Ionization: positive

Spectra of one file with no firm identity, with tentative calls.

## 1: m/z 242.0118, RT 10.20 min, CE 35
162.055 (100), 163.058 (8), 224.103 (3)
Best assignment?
Ion formula probably C9H8NO5S+. Confidence 0.66.
Peak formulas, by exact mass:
  162.055 C9H8NO2+ (loss of SO3)

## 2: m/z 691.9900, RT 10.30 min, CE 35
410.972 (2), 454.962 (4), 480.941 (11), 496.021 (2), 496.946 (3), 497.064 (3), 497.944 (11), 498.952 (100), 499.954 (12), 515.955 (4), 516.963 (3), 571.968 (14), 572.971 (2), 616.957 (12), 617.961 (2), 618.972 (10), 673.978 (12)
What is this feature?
Reads as inorganic or metal-containing ion. Confidence 0.80.

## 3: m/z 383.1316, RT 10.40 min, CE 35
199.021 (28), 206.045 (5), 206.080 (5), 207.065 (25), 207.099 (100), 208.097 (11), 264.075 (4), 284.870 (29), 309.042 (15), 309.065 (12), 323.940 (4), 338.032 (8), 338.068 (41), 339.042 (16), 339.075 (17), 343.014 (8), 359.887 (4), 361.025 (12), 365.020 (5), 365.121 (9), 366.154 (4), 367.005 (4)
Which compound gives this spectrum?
Ion formula probably C16H24NaO9+. Confidence 0.54.
Peak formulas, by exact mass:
  199.021 C6H8NaO6+ (loss of C10H16O3)
  207.099 C10H16NaO3+ (loss of C6H8O6)
  365.121 C16H22NaO8+ (loss of H2O)

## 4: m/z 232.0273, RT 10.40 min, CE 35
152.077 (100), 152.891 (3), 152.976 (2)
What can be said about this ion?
Ion formula probably C8H10NO5S+. This scan alone may not settle the call. Much of the strong signal is not assigned to this ion.

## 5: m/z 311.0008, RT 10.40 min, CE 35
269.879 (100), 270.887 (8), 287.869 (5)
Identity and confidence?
Reads as inorganic or metal-containing ion. Confidence 0.65.

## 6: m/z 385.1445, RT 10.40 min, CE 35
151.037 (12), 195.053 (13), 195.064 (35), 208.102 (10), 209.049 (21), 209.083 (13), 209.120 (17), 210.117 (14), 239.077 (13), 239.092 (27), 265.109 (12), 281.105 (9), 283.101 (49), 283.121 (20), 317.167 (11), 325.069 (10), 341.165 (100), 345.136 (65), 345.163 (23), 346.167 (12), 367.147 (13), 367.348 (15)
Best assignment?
Ion formula probably C16H26NaO9+. This scan alone may not settle the call. Much of the strong signal is not assigned to this ion.

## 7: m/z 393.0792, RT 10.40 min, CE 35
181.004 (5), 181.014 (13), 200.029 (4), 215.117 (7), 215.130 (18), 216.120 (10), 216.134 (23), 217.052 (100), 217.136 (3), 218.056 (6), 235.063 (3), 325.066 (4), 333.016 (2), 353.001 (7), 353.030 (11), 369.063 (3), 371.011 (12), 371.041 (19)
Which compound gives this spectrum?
Ion formula probably C16H18NaO10+.

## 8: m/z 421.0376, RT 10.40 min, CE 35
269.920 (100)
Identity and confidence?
Reads as inorganic or metal-containing ion. This scan alone may not settle the call. Confidence 0.78.

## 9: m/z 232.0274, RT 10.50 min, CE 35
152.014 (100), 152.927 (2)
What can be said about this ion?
Ion formula probably C8H10NO5S+. This scan alone may not settle the call. Confidence 0.71.

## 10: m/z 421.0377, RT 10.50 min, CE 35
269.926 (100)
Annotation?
Reads as inorganic or metal-containing ion. This scan alone may not settle the call. Confidence 0.78.

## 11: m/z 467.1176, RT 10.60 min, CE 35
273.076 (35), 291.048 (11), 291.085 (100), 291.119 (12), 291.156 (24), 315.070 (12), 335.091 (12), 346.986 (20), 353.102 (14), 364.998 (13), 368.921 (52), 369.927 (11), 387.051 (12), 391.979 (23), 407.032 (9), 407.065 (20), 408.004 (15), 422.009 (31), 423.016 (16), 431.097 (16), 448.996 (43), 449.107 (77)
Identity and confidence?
Ion formula probably C21H23O12+. Confidence 0.51.
Peak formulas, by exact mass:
  273.076 C15H13O5+ (loss of C6H10O7)
  291.048 C14H11O7+ (loss of C7H12O5)
  291.085 C15H15O6+ (loss of C6H8O6)
  315.070 C13H15O9+ (loss of C8H8O3)
  335.091 C20H15O5+ (loss of CH8O7)
  353.102 C20H17O6+ (loss of CH6O6)
  407.065 C18H15O11+ (loss of C3H8O)
  431.097 C21H19O10+ (loss of 2 H2O)
  449.107 C21H21O11+ (loss of H2O)

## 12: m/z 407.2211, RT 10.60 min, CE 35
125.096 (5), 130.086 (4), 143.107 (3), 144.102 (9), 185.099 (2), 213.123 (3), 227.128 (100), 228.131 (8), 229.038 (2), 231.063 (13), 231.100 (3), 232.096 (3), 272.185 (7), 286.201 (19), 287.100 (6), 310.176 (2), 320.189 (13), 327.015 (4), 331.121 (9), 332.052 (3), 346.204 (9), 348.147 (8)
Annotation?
Ion C18H35N2O6S+, likely [M+H]+ of C18H34N2O6S; structure open. Confidence 0.74.
Peak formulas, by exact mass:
  125.096 C8H13O+
  144.102 C7H14NO2+
  227.128 C12H19O4+ (loss of C6H16N2O2S)
  272.185 C14H26NO4+ (loss of C4H9NO2S)
  286.201 C15H28NO4+ (loss of C3H7NO2S)
  346.204 C17H32NO4S+ (loss of CH3NO2)
  348.147 C15H26NO6S+ (loss of C3H9N)

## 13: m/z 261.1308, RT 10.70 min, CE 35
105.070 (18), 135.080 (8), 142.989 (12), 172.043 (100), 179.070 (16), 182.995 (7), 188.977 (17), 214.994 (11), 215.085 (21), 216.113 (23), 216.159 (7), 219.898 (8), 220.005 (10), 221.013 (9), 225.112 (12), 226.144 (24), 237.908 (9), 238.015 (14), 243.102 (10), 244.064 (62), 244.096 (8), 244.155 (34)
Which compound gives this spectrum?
Reads as metal adduct ion. Confidence 0.50.

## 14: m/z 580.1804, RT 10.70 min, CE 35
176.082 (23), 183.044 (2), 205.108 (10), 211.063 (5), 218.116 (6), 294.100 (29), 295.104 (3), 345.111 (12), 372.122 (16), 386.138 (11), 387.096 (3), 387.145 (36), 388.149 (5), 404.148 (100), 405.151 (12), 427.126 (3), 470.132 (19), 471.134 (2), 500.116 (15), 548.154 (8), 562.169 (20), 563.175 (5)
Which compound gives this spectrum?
Ion formula probably C25H31ClN5O9+. Confidence 0.82.
Peak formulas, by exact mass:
  176.082 C9H10N3O+
  404.148 C19H23ClN5O3+ (loss of C6H8O6)
  470.132 C20H25ClN3O8+ (loss of C5H6N2O)
  500.116 C19H23ClN5O9+ (loss of C6H8)
  548.154 C24H27ClN5O8+ (loss of CH4O)
  562.169 C25H29ClN5O8+ (loss of H2O)

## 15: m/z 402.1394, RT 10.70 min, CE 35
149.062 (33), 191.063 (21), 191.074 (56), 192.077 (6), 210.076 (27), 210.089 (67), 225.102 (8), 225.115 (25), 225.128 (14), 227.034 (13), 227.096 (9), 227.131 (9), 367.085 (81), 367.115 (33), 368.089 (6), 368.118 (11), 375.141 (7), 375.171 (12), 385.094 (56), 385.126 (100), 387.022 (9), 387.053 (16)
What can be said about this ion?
Composition C17H24NO10+; not identified further. This scan alone may not settle the call. Much of the strong signal is not assigned to this ion.

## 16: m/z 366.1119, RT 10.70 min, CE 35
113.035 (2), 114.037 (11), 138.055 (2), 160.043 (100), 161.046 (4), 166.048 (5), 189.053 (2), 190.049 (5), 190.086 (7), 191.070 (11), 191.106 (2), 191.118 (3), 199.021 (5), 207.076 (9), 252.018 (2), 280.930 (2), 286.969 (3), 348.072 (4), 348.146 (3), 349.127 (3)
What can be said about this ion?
Ion C16H20N3O5S+, likely [M+H]+ of C16H19N3O5S; structure open. Confidence 0.82.
Peak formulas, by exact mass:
  114.037 C5H8NS+
  160.043 C6H10NO2S+
  190.049 C10H8NO3+ (loss of C6H12N2O2S)
  190.086 C11H12NO2+ (loss of C5H8N2O3S)
  191.070 C11H11O3+ (loss of C5H9N3O2S)
  199.021 C12H7OS+ (loss of C4H13N3O4)
  207.076 C10H11N2O3+ (loss of C6H9NO2S)

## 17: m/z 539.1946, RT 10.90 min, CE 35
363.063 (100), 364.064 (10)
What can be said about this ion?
Ion formula probably C30H28ClN6O2+. Confidence 0.63.

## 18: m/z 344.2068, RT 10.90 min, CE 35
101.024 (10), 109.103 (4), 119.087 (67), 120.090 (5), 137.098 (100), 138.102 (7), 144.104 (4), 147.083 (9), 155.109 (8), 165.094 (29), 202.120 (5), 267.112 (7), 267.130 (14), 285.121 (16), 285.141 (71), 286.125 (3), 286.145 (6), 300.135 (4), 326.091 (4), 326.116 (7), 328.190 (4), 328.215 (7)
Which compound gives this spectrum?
Ion formula probably C17H30NO6+. Much of the strong signal is not assigned to this ion.

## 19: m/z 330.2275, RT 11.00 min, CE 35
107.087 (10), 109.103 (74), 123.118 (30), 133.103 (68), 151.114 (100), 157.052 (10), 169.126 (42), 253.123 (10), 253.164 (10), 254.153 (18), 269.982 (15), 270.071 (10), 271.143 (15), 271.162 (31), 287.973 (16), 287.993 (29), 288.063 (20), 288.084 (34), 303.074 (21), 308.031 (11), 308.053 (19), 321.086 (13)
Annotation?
Ion formula probably C17H32NO5+. Much of the strong signal is not assigned to this ion.

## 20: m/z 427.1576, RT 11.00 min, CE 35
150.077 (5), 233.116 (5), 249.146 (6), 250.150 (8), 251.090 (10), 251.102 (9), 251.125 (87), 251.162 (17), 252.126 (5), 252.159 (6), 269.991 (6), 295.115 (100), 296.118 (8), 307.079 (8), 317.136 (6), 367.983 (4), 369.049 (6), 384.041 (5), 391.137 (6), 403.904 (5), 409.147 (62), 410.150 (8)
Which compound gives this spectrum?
Ion formula probably C18H28NaO10+. Confidence 0.56.
Peak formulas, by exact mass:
  251.125 C12H20NaO4+ (loss of C6H8O6)
  295.115 C13H20NaO6+ (loss of C5H8O4)
  317.136 C16H22NaO5+ (loss of C2H6O5)
  409.147 C18H26NaO9+ (loss of H2O)

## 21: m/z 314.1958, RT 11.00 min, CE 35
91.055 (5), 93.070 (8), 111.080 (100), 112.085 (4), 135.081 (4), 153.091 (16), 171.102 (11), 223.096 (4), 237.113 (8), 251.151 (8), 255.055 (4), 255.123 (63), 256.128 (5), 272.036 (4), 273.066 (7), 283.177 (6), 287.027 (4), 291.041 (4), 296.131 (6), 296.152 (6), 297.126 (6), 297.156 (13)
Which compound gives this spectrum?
Ion formula probably C16H28NO5+. Confidence 0.54.
Peak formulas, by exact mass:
  91.055 C7H7+
  93.070 C7H9+
  111.080 C7H11O+
  153.091 C9H13O2+ (loss of C7H15NO3)
  171.102 C9H15O3+ (loss of C7H13NO2)
  237.113 C13H17O4+ (loss of C3H11NO)
  255.123 C13H19O5+ (loss of C3H9N)

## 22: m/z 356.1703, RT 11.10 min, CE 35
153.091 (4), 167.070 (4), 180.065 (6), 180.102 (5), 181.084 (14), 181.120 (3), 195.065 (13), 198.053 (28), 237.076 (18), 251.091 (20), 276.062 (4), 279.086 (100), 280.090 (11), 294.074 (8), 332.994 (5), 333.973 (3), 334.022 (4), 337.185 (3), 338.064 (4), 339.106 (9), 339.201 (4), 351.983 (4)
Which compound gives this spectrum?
Ion formula probably C17H26NO7+. Confidence 0.56.
Peak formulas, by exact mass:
  167.070 C9H11O3+ (loss of C8H15NO4)
  180.065 C9H10NO3+ (loss of C8H16O4)
  180.102 C10H14NO2+ (loss of C7H12O5)
  195.065 C10H11O4+ (loss of C7H15NO3)
  237.076 C12H13O5+ (loss of C5H13NO2)
  251.091 C13H15O5+ (loss of C4H11NO2)
  279.086 C14H15O6+ (loss of C3H11NO)
